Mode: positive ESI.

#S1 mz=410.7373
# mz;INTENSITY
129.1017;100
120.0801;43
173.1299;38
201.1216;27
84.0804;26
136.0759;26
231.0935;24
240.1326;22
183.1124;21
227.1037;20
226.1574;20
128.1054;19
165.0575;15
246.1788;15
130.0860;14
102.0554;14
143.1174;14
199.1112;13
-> Small ions: 102.0554 C4H8NO2+, 84.0804 C5H10N+. Possible markers: 84.0804 (lysine or pipecolate immonium). No confident formula. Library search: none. Eluted at 3.9 min.

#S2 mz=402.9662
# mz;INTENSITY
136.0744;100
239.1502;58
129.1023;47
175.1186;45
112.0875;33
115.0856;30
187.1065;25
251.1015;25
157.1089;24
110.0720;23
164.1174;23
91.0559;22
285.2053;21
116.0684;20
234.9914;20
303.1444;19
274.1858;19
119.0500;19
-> Small ions: 115.0856 C5H11N2O+. No confident formula. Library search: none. Eluted at 3.9 min.

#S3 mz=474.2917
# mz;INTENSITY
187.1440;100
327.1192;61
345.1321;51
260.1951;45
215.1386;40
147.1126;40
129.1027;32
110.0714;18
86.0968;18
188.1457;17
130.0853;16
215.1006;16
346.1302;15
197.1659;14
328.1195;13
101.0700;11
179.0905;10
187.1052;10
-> Likely formula C21H39N5O7 ([M+H]+, ion C21H40N5O7+). This scan alone may not settle the call. (p = 0.91). Eluted at 3.9 min.
Peak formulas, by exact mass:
  86.0968: C5H12N+
  110.0714: C5H8N3+
  147.1126: C6H15N2O2+
  179.0905: C7H15O5+
  187.1440: C9H19N2O2+
  197.1659: C11H21N2O+
  215.1006: C4H15N4O6+
  215.1386: C10H19N2O3+
  260.1951: C12H26N3O3+
Possible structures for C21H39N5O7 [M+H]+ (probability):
  CC(=O)NC(C)C(=O)NC(C(=O)NC(CC(C)C)C(=O)NC(CCCCN)C(=O)O)C(C)O (in silico) (12%)
  something else (88%)

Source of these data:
Organism or sample type: Solanum tuberosum
Instrument: maXis Impact
Method: C18 reversed-phase, positive polarity, maXis Impact
Flesh color: White
Material: potato tuber
Treatment: Baked
Strain: Russet Burbank
Title: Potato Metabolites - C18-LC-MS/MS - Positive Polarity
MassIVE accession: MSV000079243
